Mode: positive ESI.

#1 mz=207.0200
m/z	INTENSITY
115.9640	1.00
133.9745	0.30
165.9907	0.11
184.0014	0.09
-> Reads as inorganic or metal-containing ion. A better scan would help confirm this. (p = 0.78). RT = 10.3 min

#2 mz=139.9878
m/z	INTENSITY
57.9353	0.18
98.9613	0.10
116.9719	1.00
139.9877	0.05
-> Reads as inorganic or metal-containing ion. (p = 0.80). RT = 10.5 min

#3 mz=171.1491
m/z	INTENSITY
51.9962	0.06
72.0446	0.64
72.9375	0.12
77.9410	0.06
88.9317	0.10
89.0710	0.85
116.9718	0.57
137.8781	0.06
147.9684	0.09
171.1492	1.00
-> Peaks explained: 89.0710 C3H9N2O+, 72.0446 C3H6NO+. [M+H]+ of C9H18N2O; best candidate, uncertain: 3-Cyclohexyl-1,1-dimethylurea, CN(C)C(=O)NC1CCCCC1. (p = 0.57). RT = 10.1 min.
Chance of each structure for C9H18N2O [M+H]+: 3-Cyclohexyl-1,1-dimethylurea, CN(C)C(=O)NC1CCCCC1, p=57%; none of these, p=43%

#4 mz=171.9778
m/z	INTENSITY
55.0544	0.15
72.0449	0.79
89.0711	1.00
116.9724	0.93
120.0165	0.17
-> No formula scored well. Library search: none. RT = 10.8 min

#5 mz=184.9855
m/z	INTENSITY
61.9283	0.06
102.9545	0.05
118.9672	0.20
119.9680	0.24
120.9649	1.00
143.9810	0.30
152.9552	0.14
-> Reads as inorganic or metal-containing ion. (p = 0.80). RT = 10.5 min

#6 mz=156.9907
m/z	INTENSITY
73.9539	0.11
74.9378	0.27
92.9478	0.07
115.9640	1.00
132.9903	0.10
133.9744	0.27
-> Reads as inorganic or metal-containing ion. (p = 0.80). RT = 10.3 min

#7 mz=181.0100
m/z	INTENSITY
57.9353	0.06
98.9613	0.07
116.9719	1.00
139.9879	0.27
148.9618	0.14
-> Reads as inorganic or metal-containing ion. (p = 0.80). RT = 10.5 min

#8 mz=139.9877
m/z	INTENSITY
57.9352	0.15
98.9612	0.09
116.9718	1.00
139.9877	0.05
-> Reads as inorganic or metal-containing ion. (p = 0.80). RT = 10.2 min

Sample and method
Organism: Rattus
Instrument: Q Exactive
Preparation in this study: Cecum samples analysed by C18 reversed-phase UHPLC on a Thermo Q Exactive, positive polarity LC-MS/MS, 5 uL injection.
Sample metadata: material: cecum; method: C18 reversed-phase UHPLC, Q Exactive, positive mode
Project: SEED - Rat Cecum
